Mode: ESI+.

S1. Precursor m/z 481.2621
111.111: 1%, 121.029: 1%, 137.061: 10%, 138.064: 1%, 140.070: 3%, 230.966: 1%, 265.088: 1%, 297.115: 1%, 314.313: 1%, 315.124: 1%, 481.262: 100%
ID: Ion formula C20H42NaO11+; adduct and structure open. Another ion of the same compound would help confirm this. Retention time: 132 s.

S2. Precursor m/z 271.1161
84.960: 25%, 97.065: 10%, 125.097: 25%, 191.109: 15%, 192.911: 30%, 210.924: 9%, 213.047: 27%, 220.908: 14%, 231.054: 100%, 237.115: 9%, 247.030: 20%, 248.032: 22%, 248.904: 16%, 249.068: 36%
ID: Reads as inorganic or metal-containing ion. A better scan would help confirm this. Confidence 0.78. Retention time: 137 s.

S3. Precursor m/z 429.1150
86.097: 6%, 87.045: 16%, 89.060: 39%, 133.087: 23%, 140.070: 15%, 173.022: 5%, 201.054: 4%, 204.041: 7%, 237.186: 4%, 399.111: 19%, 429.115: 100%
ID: Fragments with one fitting formula: 89.060 C4H9O2+, 86.097 C5H12N+. Possible markers: 89.060 (polyethylene glycol unit), 86.097 (leucine or isoleucine immonium). No confident formula. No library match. Retention time: 137 s.

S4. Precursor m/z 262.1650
84.960: 9%, 90.977: 32%, 105.035: 8%, 109.066: 8% <C7H9O+>, 115.077: 7%, 119.086: 7% <C9H11+>, 130.086: 100% <C6H12NO2+>, 135.081: 12% <C9H11O+>, 144.075: 7%, 145.102: 8% <C11H13+>, 175.113: 8%, 203.109: 7%, 221.129: 25%, 245.120: 10%
ID: Best ion formula, uncertain: C12H24NO5+. Confidence 0.51. Retention time: 138 s.

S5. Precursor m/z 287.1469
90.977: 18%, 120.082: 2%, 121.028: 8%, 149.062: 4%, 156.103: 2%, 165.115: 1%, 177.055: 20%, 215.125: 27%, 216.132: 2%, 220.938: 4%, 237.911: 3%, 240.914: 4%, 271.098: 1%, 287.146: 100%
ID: Best ion formula, uncertain: C12H24NaO6+. Retention time: 146 s.

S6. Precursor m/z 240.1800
103.075: 100% <C5H11O2+>, 104.079: 10%, 107.087: 5%, 147.102: 15% <C7H15O3+ (loss of C3H11NO2)>, 177.093: 5%, 194.946: 8%, 223.060: 28%, 223.099: 6%, 223.136: 4%, 223.158: 9%, 224.067: 6%
ID: Likely Tetraglyme, COCCOCCOCCOCCOC (C10H22O5, [M+NH4]+). Confidence 0.85. Retention time: 132 s.
Structure candidates for C10H22O5 [M+NH4]+, most likely first: Tetraglyme, COCCOCCOCCOCCOC (85%) | not listed (15%)

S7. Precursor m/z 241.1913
103.075: 21% <C5H11O2+>, 109.066: 12%, 109.102: 6% <C8H13+>, 119.086: 5% <C9H11+>, 137.096: 40% <C9H13O+>, 138.101: 5%, 154.123: 100% <C9H16NO+ (loss of C4H9NO)>, 155.128: 8%, 179.109: 6%, 196.133: 83% <C11H18NO2+ (loss of C2H7N)>, 197.012: 23%, 197.139: 12%, 207.104: 5%, 215.023: 10%
ID: Likely formula C13H21NO2 ([M+NH4]+, ion C13H25N2O2+). Confidence 0.79. Retention time: 143 s.

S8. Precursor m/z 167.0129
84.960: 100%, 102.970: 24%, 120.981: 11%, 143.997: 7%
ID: Probably not a sample metabolite as such: calcium adduct ion, CaC5H7N2O2+. Confidence 0.89. Retention time: 133 s.

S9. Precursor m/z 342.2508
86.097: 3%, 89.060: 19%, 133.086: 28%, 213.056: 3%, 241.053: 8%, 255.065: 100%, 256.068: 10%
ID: Fragments with one fitting formula: 133.086 C6H13O3+, 89.060 C4H9O2+. Possible markers: 133.086 (polyethylene glycol unit), 89.060 (polyethylene glycol unit). No confident formula. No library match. Retention time: 147 s.

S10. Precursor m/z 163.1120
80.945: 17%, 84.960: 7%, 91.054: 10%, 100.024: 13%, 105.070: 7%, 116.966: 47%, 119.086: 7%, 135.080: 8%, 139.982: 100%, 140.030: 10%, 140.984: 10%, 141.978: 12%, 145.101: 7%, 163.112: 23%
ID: Ion formula C11H15O+; adduct and structure open. A better scan would help confirm this. Some main peaks are unassigned, so the spectrum may be mixed. Retention time: 147 s.

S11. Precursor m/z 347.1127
119.050: 14%, 121.065: 24% <C8H9O+>, 137.060: 100% <C8H9O2+>, 147.045: 13%, 149.060: 45% <C9H9O2+>, 150.067: 26% <C9H10O2+•>, 162.070: 14%, 181.052: 15%, 193.050: 42% <C10H9O4+>, 297.080: 15%, 299.091: 58% <C17H15O5+ (loss of CH4O2)>, 300.100: 13% <C17H16O5+•>, 307.120: 18%, 329.102: 30% <C18H17O6+ (loss of H2O)>
ID: Ion formula C18H19O7+; adduct and structure open. Confidence 1.00. Retention time: 131 s.
Structure candidates, most likely first: guaiacylglycerol-beta-vanillic acid ether, COc1cc(C(O)C(CO)Oc2ccc(C(=O)O)cc2OC)ccc1O as [M+H-H2O]+ (27%) | COc1cc(C2Oc3cc(C=O)cc(OC)c3OC2CO)ccc1O as [M+H]+ (5%) | COc1cc(C2Oc3c(OC)cc(C(=O)O)cc3C2CO)ccc1O as [M+H]+ (5%) | not listed (63%)

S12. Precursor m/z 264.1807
87.045: 3%, 121.028: 39% <C7H5O2+>, 130.086: 100% <C6H12NO2+>, 131.090: 4%, 177.057: 4%, 177.093: 10%, 187.077: 4%, 205.089: 8%, 205.125: 4%, 219.105: 3%, 229.124: 4%, 247.135: 10%
ID: Best ion formula, uncertain: C12H26NO5+. Confidence 0.61. Retention time: 136 s.

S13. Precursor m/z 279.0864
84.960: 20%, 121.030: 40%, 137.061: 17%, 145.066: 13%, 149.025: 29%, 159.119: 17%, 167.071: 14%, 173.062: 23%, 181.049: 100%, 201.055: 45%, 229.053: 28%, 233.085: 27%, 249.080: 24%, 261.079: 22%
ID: Likely formula C14H14O6 ([M+H]+, ion C14H15O6+). Retention time: 145 s.

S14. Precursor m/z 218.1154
83.049: 3% <C5H7O+>, 89.060: 3%, 101.060: 3% <C5H9O2+>, 111.044: 12% <C6H7O2+>, 112.049: 2%, 129.055: 4% <C7H8NNa+•>, 155.070: 18%, 156.076: 4%, 172.953: 2%, 173.081: 17% <C9H12NNaO+•>, 174.084: 4%, 178.050: 3%, 194.947: 2%, 218.115: 100% <C11H17NNaO2+ precursor>
ID: Likely formula C11H17NO2 ([M+Na]+, ion C11H17NNaO2+). Confidence 0.78. Retention time: 142 s.

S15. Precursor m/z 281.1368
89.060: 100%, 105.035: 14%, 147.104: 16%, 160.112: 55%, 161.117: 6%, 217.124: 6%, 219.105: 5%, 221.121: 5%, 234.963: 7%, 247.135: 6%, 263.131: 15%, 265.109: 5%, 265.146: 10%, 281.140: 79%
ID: Fragments with one fitting formula: 160.112 C11H14N+, 89.060 C4H9O2+. Possible markers: 89.060 (polyethylene glycol unit). No confident formula. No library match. Retention time: 135 s.

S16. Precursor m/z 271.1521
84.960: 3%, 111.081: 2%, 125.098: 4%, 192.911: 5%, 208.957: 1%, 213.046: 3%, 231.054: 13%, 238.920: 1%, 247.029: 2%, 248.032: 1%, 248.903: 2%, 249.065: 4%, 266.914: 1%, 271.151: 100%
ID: Reads as inorganic or metal-containing ion. A better scan would help confirm this. Confidence 0.78. Retention time: 138 s.

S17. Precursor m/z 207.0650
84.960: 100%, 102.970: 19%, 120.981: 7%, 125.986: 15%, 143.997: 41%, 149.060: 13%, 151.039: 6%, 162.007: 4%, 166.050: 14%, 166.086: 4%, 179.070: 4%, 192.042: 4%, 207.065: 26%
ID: Probably not a sample metabolite as such: calcium adduct ion, CaC5H15N2O4+. Confidence 0.87. Retention time: 136 s.

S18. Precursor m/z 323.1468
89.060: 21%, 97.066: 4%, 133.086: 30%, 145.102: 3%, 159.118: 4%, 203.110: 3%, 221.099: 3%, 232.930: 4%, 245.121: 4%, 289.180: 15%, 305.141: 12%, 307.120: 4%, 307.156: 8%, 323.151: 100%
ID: Fragments with one fitting formula: 133.086 C6H13O3+, 89.060 C4H9O2+. Possible markers: 133.086 (polyethylene glycol unit), 89.060 (polyethylene glycol unit). No confident formula. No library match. Retention time: 145 s.

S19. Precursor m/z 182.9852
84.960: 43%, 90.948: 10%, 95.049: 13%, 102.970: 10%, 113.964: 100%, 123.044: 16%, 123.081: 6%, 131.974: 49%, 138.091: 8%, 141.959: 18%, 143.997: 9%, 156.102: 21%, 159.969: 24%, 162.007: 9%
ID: Reads as inorganic or metal-containing ion. Confidence 0.80. Retention time: 141 s.

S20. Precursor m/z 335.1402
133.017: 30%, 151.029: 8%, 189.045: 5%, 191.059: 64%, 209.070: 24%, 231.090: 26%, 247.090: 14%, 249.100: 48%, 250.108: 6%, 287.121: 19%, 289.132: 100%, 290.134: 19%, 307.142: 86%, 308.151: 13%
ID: Probably not a sample metabolite as such: calcium adduct ion, CaC17H24N2ONa+. Confidence 0.54. Retention time: 144 s.

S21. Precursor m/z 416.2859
86.097: 7%, 87.044: 14% <C4H7O2+>, 89.060: 100% <C4H9O2+>, 90.064: 6%, 131.072: 5%, 133.086: 61% <C6H13O3+>, 177.112: 26% <C8H17O4+>, 283.179: 5%, 399.266: 7%
ID: Likely formula C18H38O9 ([M+NH4]+, ion C18H42NO9+). Confidence 0.81. Retention time: 144 s.
Structure candidates for C18H38O9 [M+NH4]+, most likely first: 3,6,9,12,15,18,21,24-octaoxahexacosan-1-ol, CCOCCOCCOCCOCCOCCOCCOCCOCCO (41%) | not listed (59%)

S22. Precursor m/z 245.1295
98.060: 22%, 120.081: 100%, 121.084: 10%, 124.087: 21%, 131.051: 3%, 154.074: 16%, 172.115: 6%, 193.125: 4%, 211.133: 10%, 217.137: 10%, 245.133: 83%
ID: Fragments with one fitting formula: 124.087 C6H10N3+, 120.081 C8H10N+, 98.060 C5H8NO+. Possible markers: 120.081 (phenylalanine immonium). Formula candidates: C14H17N2O2+, score 0.20. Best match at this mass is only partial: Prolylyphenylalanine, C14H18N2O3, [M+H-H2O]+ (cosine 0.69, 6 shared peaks). Retention time: 144 s.

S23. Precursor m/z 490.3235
81.071: 5% <C6H9+>, 87.045: 25% <C4H7O2+>, 89.060: 100% <C4H9O2+>, 123.118: 13% <C9H15+>, 133.086: 76% <C6H13O3+>, 140.070: 8%, 175.100: 5%, 177.115: 20% <C11H15NO+•>, 216.127: 19%, 229.157: 8%, 258.137: 16%, 276.146: 12%, 277.151: 5%, 381.021: 5%
ID: Ion formula C21H48NO11+; adduct and structure open. A better scan would help confirm this. Confidence 0.95. Retention time: 143 s.

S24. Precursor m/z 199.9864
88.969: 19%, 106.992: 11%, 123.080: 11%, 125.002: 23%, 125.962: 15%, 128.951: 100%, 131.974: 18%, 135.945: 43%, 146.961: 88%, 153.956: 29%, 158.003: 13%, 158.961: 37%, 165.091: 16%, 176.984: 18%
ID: Reads as inorganic or metal-containing ion. Confidence 0.80. Retention time: 132 s.

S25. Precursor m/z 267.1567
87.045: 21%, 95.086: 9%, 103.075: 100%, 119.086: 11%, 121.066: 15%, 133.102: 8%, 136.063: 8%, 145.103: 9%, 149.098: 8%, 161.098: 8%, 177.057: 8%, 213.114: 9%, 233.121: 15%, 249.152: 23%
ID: Fragments with one fitting formula: 103.075 C5H11O2+. No confident formula. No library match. Retention time: 133 s.

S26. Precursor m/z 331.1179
137.060: 100% <C8H9O2+>, 149.060: 46% <C9H9O2+>, 161.060: 47% <C10H9O2+>, 165.057: 21%, 213.094: 32%, 221.062: 30%, 225.091: 62% <C15H13O2+>, 241.086: 38% <C15H13O3+ (loss of C3H6O3)>, 253.086: 91% <C16H13O3+ (loss of C2H6O3)>, 254.094: 24% <C16H14O3+•>, 273.116: 22%, 285.116: 30%, 301.112: 25%, 331.117: 95% <C18H19O6+ precursor>
ID: Tentatively Ficusal, COc1cc(C2Oc3c(OC)cc(C=O)cc3C2CO)ccc1O or a related isomer (C18H18O6, [M+H]+). Confidence 0.50. Retention time: 145 s.
Structure candidates for C18H18O6 [M+H]+, most likely first: Ficusal, COc1cc(C2Oc3c(OC)cc(C=O)cc3C2CO)ccc1O (34%) | COc1cc(O)cc(C2Oc3c(OC)cc(C=O)cc3C2CO)c1 (10%) | not listed (56%)

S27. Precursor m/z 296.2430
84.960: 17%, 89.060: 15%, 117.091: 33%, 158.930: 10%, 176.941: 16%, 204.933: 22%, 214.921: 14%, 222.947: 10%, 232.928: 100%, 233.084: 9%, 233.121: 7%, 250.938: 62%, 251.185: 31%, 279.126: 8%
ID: Reads as inorganic or metal-containing ion. A better scan would help confirm this. Confidence 0.78. Retention time: 147 s.

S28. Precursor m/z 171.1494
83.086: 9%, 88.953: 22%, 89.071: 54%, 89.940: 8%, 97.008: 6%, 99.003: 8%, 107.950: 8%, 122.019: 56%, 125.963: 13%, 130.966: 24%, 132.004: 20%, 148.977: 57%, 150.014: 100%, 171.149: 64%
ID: Ion formula C9H19N2O+; adduct and structure open. Another ion of the same compound would help confirm this. Some main peaks are unassigned, so the spectrum may be mixed. Retention time: 142 s.

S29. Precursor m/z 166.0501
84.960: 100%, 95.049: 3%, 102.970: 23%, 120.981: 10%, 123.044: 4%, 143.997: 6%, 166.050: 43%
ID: Ion formula C8H8NO3+; adduct and structure open. Possibly formed in the source. Some main peaks are unassigned, so the spectrum may be mixed. Retention time: 142 s.

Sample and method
Organism: Zea mays with Bacillus subtilis
Acquired on: Q-Exactive
Preparation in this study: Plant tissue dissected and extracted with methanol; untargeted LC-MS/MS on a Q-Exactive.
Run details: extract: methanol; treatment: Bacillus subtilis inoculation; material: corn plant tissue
Project: Corn-Bacillus Interaction V
